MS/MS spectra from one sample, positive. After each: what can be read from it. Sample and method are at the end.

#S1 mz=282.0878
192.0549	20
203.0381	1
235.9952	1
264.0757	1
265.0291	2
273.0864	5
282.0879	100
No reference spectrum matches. Candidate ion formulas, none certain: C15H12N3O3+ (score 0.59, explains 47%). The first would be C15H11N3O3 as [M+H]+. tR 73 s.

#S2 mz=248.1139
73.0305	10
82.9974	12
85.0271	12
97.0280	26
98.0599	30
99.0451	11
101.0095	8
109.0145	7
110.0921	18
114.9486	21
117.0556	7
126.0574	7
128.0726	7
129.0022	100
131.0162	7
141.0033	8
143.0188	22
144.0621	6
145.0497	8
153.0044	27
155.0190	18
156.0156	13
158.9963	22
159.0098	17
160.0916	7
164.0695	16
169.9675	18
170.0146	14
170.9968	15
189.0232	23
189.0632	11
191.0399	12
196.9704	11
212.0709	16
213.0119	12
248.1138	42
Tentative composition C10H18NO6+. Some main peaks are unassigned, so the spectrum may be mixed. tR 80 s.

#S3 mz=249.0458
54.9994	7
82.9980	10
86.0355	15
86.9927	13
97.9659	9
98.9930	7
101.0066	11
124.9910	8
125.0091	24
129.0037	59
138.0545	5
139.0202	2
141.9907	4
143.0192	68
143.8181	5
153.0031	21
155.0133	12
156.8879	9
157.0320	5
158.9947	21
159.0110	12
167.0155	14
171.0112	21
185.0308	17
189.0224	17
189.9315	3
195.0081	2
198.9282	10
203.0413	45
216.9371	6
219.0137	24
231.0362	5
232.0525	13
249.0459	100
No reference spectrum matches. Candidate ion formulas, none certain: C12H7F2N2O2+ (score 0.59, explains 72%). The first would be C12H6F2N2O2 as [M+H]+. If C12H7F2N2O2+: main product ions: 231.0362 C12H5F2N2O+, 203.0413 C11H5F2N2+. Mass differences fit CH2O2 to 203.0413, C2H4O2 to 189.0224. tR 71 s.

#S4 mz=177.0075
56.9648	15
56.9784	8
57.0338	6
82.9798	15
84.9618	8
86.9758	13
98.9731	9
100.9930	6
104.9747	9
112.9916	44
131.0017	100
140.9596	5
Reads as calcium adduct ion (CaC4H9O5+). tR 81 s.

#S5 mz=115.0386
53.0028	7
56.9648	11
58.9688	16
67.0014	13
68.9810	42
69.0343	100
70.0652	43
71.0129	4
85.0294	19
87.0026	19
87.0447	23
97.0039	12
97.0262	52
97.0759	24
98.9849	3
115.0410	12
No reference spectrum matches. No formula scored well. tR 78 s.

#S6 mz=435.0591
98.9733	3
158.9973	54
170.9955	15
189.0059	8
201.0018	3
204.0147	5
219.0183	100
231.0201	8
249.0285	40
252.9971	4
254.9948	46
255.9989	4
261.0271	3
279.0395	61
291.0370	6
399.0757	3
Reads as metal adduct ion. tR 74 s.

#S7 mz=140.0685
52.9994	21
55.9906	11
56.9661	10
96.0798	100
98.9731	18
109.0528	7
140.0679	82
Tentative composition C5H11NNaO2+. tR 77 s.
Possible structures for C5H11NO2 [M+Na]+ (probability): 7% VALINE, CC(C)C(N)C(=O)O | 4% Amyl nitrite, CC(C)CCON=O | 3% Isovaline, CCC(C)(N)C(=O)O | 86% something else
Peaks: 140.0679 C5H11NNaO2+ (precursor) | 96.0798 C4H11NNa+ loss of CO2 | 52.9994 CH2NaO+ loss of C4H9NO

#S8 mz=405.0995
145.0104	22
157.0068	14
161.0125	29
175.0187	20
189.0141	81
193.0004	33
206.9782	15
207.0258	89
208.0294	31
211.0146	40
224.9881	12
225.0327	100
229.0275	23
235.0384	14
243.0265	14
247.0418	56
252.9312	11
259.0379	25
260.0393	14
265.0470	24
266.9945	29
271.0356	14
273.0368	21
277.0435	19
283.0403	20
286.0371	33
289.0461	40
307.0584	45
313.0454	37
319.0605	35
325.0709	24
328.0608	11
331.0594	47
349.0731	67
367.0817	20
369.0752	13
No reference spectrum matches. No formula scored well. Mass differences fit 2 H2O to 369.0752, C6H10O4 to 259.0379, C6H12O6 to 225.0327. tR 75 s.

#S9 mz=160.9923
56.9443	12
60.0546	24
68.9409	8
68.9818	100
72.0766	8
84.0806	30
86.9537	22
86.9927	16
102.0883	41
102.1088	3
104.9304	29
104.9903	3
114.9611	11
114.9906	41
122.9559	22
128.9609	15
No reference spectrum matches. No formula scored well. Mass differences fit C4H8 to 104.9304, C2H2O3 to 86.9927. tR 65 s.

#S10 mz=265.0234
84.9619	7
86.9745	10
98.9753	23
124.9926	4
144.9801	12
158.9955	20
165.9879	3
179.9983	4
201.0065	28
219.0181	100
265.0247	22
Reads as metal adduct ion. tR 71 s.

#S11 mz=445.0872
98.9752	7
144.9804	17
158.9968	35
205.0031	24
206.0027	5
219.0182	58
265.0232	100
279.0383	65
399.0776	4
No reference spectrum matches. No formula scored well. Mass differences fit C6H12O6 to 265.0232. tR 72 s.

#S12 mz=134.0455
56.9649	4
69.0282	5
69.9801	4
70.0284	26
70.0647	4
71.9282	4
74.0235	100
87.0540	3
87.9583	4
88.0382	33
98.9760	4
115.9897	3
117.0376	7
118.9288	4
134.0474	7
[M+H]+ of C4H7NO4, probably Aspartic acid, NC(CC(=O)O)C(=O)O. Likely class: Carboxylic acids and derivatives. A better scan would help confirm this. tR 72 s.
Possible structures for C4H7NO4 [M+H]+ (probability): 90% Aspartic acid, NC(CC(=O)O)C(=O)O | 10% something else
Peaks: 88.0382 C3H6NO2+ loss of CH2O2 | 74.0235 C2H4NO2+ loss of C2H4O2 | 70.0284 C3H4NO+ loss of CH2O2 + H2O

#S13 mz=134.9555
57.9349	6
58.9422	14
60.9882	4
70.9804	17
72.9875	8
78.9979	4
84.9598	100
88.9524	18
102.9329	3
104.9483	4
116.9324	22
Reads as inorganic or metal-containing ion. tR 62 s.

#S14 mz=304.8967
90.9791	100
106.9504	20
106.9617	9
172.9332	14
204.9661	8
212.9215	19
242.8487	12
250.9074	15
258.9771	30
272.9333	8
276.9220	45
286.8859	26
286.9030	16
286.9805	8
Reads as inorganic or metal-containing ion. A better scan would help confirm this. tR 70 s.

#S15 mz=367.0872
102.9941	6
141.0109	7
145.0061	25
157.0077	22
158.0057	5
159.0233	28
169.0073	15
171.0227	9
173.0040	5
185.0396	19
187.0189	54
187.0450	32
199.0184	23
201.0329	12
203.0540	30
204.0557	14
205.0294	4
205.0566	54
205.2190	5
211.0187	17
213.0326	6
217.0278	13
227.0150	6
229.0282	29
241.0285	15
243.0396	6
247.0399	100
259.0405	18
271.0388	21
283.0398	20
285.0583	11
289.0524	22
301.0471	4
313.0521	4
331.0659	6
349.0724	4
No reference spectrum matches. Candidate ion formulas, none certain: C18H15N4O3S+ (score 0.14, explains 100%). tR 84 s.

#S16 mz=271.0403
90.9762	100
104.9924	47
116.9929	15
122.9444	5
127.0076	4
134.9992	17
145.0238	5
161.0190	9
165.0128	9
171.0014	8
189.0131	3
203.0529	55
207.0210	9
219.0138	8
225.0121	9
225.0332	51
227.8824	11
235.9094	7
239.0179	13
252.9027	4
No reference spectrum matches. Candidate ion formulas, none certain: C8H16O6PS+ (score 0.09, explains 74%). Mass differences fit CH2O2 to 225.0332, C6H12O6 to 90.9762. tR 71 s.

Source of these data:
Instrument: 6545 Q-TOF LC/MS
Run type: blank
Project: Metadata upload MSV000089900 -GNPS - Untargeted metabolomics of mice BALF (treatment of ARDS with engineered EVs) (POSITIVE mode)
